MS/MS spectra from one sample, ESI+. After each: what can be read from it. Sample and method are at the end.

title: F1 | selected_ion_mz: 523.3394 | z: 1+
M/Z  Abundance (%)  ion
95.0853  5  C7H11+
98.9843  63  H4O4P+
155.0102  100  C3H8O5P+
173.0205  21  C3H10O6P+
190.8000  5
229.0468  9  C6H14O7P+
353.7335  5
390.9673  5
Call: C26H52O8P+; most likely C26H51O8P as [M+H]+. No structure assigned. Estimated probability 0.73. Retention 458 s.

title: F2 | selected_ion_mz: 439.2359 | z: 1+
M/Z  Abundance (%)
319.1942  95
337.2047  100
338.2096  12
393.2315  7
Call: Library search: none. Candidate ion formulas, none certain: C23H36ClN2O4+ (76% of fragment height). Retention 444 s.

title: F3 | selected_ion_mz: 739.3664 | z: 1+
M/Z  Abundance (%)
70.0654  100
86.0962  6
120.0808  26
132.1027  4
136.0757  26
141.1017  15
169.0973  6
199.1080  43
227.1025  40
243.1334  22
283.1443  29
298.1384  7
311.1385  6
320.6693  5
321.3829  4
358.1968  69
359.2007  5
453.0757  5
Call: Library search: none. No confident formula. Fragments with one fitting formula: 169.0973 C8H13N2O2+, 136.0757 C8H10NO+, 120.0808 C8H10N+, 86.0962 C5H12N+, 70.0654 C4H8N+. Possible markers: 136.0757 (tyrosine immonium), 120.0808 (phenylalanine immonium), 70.0654 (proline immonium). Retention 202 s.

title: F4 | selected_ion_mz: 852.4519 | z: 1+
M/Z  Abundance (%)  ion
70.0655  100  C4H8N+
84.0809  10  C5H10N+
86.0966  34  C5H12N+
120.0808  27  C8H10N+
129.1020  9  C6H13N2O+
136.0757  43  C8H10NO+
165.0992  7
199.1078  36  C9H15N2O3+
227.1024  73  C10H15N2O4+
229.1541  27  C11H21N2O3+
243.1342  7
283.1441  11  C17H19N2O2+
298.1388  8  C13H20N3O5+
340.1870  13
469.8287  7
471.2814  23
641.2144  7
647.0211  7
Call: C43H62N7O11+; most likely C43H61N7O11 as [M+H]+. No structure assigned. Estimated probability 0.89. Retention 226 s.

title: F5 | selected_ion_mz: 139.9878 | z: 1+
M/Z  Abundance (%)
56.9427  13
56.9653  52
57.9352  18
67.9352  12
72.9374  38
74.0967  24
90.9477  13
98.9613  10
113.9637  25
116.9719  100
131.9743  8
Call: Reads as inorganic or metal-containing ion. Estimated probability 0.80. Retention 720 s.

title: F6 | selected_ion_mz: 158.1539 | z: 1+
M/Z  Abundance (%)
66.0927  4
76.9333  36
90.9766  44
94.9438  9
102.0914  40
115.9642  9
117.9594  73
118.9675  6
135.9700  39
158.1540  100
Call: C9H20NO+; most likely C9H19NO as [M+H]+. No structure assigned. Retention 531 s.

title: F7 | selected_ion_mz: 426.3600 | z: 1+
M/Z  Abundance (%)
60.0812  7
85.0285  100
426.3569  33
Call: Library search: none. No confident formula. Fragments with one fitting formula: 85.0285 C4H5O2+, 60.0812 C3H10N+. Possible markers: 85.0285 (the acylcarnitine marker). Retention 424 s.

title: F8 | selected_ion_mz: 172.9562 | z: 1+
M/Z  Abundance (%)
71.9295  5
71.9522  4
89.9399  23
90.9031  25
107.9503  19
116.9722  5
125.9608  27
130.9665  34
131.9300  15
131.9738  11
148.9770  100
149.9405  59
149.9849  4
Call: Reads as inorganic or metal-containing ion. Estimated probability 0.80. Retention 289 s.

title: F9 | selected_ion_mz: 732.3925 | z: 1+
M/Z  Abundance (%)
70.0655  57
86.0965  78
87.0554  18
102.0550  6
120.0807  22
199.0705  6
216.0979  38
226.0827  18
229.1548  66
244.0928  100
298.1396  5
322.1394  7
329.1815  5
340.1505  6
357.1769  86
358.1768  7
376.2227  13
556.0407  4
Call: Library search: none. No confident formula. Fragments with one fitting formula: 120.0807 C8H10N+, 102.0550 C4H8NO2+, 87.0554 C3H7N2O+, 86.0965 C5H12N+, 70.0655 C4H8N+. Possible markers: 120.0807 (phenylalanine immonium), 86.0965 (leucine or isoleucine immonium), 70.0655 (proline immonium). Retention 226 s.

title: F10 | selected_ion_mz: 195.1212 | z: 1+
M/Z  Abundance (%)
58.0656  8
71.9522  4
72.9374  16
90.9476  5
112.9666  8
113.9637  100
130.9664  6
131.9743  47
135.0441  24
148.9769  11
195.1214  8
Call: Ion formula probably C11H16NO2+. The selected precursor is its M+1 isotope peak. Retention 490 s.

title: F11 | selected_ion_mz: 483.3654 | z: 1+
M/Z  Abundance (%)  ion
72.8869  3
115.0366  46  C3H8NaO3+
152.0644  4
203.0919  4  C9H15O5+
222.1420  4
247.7866  4
263.1146  4
483.3661  100  precursor
Call: Ion formula probably C26H52NaO6+. Estimated probability 0.50. Retention 462 s.
Ranked candidates for C26H52O6 [M+Na]+: 2-(hydroxymethyl)-6-icosoxyoxane-3,4,5-triol, CCCCCCCCCCCCCCCCCCCCOC1OC(CO)C(O)C(O)C1O (0.11); 2-[2-[2-(2-hydroxyethoxy)ethoxy]ethoxy]ethyl octadecanoate, CCCCCCCCCCCCCCCCCC(=O)OCCOCCOCCOCCO (0.04); something else (0.85)

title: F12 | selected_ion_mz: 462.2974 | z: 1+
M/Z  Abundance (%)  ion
56.0501  5  C3H6N+
67.0544  9  C5H7+
69.0702  8  C5H9+
70.0654  7  C4H8N+
81.0700  25  C6H9+
84.0812  6  C5H10N+
93.0700  6  C7H9+
95.0854  26  C7H11+
107.0852  9  C8H11+
135.1168  12  C10H15+
290.2834  100  C20H36N+
308.2941  85  C20H38NO+
309.2974  7
388.2603  7  C20H39NO4P+
444.2862  33  C23H43NO5P+
462.2960  48  precursor
Call: Probably LPE O-18:3, C23H44NO6P, as [M+H]+. Estimated probability 0.82. Retention 370 s.

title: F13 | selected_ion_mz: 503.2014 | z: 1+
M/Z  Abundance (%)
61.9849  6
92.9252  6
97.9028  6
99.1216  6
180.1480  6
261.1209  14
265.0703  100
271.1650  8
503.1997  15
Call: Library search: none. Candidate ion formulas, none certain: C25H31N2O9+ (57% of fragment height). Retention 282 s.

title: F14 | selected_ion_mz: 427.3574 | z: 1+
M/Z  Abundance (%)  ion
60.0812  6
85.0285  100  C4H5O2+
109.1007  5  C8H13+
206.9566  4
326.8280  5
427.3617  17  precursor
Call: Ion formula probably C29H47O2+. This scan alone may not settle the call. Estimated probability 0.89. Retention 424 s.

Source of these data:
Organism: Rattus
Acquired on: Q Exactive
Study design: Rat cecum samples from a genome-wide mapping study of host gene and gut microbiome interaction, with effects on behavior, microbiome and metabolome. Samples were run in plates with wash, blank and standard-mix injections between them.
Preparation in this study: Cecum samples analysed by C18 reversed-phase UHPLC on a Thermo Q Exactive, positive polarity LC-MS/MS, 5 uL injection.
Sample: material: cecum; method: C18 reversed-phase UHPLC, Q Exactive, positive mode
Title: SEED - Rat Cecum
